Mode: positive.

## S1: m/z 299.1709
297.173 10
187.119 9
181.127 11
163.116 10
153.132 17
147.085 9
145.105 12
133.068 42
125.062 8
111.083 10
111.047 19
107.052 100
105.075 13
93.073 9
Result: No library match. No confident formula. Fragments with one fitting formula: 111.083 C7H11O+. RT = 3.6 min

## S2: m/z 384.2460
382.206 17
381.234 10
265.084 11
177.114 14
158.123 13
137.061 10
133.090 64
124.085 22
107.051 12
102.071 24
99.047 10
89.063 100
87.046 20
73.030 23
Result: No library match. No confident formula. Fragments with one fitting formula: 87.046 C4H7O2+, 73.030 C3H5O2+. RT = 3.7 min

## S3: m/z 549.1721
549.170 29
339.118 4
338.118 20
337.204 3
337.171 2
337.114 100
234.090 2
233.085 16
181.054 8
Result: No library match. Formula candidates: C25H29N2O12+ 0.12; C25H34BrN4O5+ 0.09. RT = 3.8 min

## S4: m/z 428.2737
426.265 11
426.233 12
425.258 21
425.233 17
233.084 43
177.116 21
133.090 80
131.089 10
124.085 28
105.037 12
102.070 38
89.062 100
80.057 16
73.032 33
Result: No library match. No confident formula. RT = 3.8 min

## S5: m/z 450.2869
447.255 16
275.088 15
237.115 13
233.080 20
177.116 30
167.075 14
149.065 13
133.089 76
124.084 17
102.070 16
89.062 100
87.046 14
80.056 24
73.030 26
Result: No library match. No confident formula. Fragments with one fitting formula: 87.046 C4H7O2+, 73.030 C3H5O2+. RT = 3.8 min

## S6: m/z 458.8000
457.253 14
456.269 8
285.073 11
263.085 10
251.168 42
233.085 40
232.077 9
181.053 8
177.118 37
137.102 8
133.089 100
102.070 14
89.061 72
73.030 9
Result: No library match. No confident formula. Fragments with one fitting formula: 89.061 C4H9O2+, 73.030 C3H5O2+. RT = 3.8 min

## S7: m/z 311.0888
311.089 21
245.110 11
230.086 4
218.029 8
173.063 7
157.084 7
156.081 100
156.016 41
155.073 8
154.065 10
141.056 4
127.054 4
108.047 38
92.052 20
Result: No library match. Formula candidates: C14H19N2O2S2+ 0.25. RT = 3.8 min

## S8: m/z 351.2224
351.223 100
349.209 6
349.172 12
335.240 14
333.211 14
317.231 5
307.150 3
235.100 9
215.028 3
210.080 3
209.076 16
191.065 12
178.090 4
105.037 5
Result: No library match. No confident formula. Losses from the precursor: H2O to 333.211. RT = 3.8 min

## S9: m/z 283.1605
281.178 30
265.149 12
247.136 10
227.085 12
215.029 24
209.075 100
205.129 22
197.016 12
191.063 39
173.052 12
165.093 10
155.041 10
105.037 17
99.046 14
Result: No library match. No confident formula. Losses from the precursor: H2O to 265.149. RT = 3.9 min

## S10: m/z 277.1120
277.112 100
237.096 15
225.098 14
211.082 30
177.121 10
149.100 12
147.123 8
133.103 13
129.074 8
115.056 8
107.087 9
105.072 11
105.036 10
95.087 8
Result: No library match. No confident formula. Fragments with one fitting formula: 107.087 C8H11+, 95.087 C7H11+. RT = 3.9 min

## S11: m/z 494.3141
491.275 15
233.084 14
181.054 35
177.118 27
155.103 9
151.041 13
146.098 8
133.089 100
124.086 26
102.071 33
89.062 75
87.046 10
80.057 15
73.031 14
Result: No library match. No confident formula. Fragments with one fitting formula: 89.062 C4H9O2+, 73.031 C3H5O2+. RT = 3.9 min

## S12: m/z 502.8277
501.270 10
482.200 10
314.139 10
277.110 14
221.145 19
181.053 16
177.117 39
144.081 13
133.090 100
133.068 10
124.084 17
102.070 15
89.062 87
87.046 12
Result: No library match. No confident formula. Fragments with one fitting formula: 89.062 C4H9O2+, 87.046 C4H7O2+. RT = 3.9 min

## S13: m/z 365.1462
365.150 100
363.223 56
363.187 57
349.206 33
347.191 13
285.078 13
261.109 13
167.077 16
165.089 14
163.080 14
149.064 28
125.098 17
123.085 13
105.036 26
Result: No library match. No confident formula. Fragments with one fitting formula: 125.098 C8H13O+. RT = 4.0 min

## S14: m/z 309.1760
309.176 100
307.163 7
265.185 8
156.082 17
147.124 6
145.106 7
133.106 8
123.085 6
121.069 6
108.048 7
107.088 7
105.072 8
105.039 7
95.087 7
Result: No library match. No confident formula. Losses from the precursor: CO2 to 265.185, C6H10O5 to 147.124. Fragments with one fitting formula: 147.124 C5H15N4O+, 95.087 C7H11+. RT = 4.0 min

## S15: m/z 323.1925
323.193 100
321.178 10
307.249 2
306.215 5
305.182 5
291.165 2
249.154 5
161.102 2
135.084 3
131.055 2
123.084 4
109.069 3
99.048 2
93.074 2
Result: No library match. No confident formula. Losses from the precursor: H2O to 305.182, CH4O to 291.165. RT = 4.1 min

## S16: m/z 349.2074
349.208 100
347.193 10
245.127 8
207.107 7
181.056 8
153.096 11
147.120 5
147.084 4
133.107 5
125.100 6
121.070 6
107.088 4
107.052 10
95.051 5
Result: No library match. No confident formula. Fragments with one fitting formula: 95.051 C6H7O+. RT = 4.1 min

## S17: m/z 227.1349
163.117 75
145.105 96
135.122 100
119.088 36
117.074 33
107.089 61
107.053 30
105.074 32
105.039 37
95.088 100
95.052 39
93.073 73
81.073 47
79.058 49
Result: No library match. No confident formula. RT = 4.1 min

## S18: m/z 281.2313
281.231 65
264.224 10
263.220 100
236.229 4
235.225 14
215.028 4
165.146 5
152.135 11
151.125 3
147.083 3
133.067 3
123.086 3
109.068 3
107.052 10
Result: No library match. No confident formula. Losses from the precursor: H2O to 263.220, CH2O2 to 235.225. RT = 4.1 min

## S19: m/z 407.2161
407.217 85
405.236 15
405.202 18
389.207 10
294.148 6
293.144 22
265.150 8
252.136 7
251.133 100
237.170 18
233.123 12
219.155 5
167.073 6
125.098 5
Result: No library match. Formula candidates: C22H29F2N2O3+ 0.76. If right, neutral C22H28F2N2O3, [M+H]+. Assuming C22H29F2N2O3+: fragment formulas: 389.207 C22H27F2N2O2+, 265.150 C15H19F2N2+, 237.170 C12H23F2O2+, 125.098 C8H13O+. RT = 4.2 min

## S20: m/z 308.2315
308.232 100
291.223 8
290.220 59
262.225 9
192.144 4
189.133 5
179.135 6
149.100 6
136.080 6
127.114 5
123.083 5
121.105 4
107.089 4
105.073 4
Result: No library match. No confident formula. Losses from the precursor: H2O to 290.220, CH2O2 to 262.225. RT = 4.3 min

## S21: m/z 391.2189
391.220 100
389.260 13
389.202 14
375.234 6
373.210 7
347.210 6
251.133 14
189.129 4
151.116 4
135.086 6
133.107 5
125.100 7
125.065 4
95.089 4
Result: Tentative composition C19H32N2NaO5+. Another ion of the same compound would help confirm this. RT = 4.3 min

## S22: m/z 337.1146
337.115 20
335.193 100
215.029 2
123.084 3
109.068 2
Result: Tentative composition C16H23ClNaO4+. Another ion of the same compound would help confirm this. Much of the strong signal is not assigned to this ion. RT = 4.3 min

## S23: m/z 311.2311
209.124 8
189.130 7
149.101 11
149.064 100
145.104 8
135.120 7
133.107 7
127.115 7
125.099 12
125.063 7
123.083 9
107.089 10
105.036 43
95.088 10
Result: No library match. No confident formula. Fragments with one fitting formula: 95.088 C7H11+. RT = 4.4 min

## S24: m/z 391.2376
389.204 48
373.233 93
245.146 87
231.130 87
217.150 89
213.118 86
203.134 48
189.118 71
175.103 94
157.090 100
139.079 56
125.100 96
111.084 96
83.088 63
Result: Tentative composition C19H35O8+. This scan alone may not settle the call. Much of the strong signal is not assigned to this ion. RT = 4.4 min

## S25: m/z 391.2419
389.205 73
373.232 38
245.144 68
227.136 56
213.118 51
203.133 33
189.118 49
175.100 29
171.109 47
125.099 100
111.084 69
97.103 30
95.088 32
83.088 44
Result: Tentative composition C21H36NaO5+. Another ion of the same compound would help confirm this. RT = 4.5 min

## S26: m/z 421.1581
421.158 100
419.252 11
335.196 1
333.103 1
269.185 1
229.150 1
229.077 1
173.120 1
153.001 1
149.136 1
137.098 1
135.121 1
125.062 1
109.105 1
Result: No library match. No confident formula. Fragments with one fitting formula: 137.098 C9H13O+. RT = 4.5 min

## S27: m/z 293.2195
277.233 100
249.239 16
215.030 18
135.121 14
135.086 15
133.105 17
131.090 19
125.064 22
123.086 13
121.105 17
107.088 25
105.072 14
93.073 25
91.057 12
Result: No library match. No confident formula. RT = 4.5 min

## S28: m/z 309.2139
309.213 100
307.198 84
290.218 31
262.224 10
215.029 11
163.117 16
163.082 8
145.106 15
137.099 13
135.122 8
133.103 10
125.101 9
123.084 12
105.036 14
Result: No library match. No confident formula. RT = 4.5 min

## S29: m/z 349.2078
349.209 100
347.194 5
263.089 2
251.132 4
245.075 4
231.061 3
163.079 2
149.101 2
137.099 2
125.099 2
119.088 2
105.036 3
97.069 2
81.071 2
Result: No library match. No confident formula. Fragments with one fitting formula: 137.099 C9H13O+, 125.099 C8H13O+, 81.071 C6H9+. RT = 4.6 min

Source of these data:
Organism: Homo sapiens
MS platform: maXis
Preparation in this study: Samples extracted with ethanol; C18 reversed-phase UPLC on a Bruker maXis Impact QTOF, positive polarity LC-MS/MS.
Method: C18 RP-UPLC maXis Impact positive mode
Clinical group: healthy late preterm infant
Material: oral cavity swab
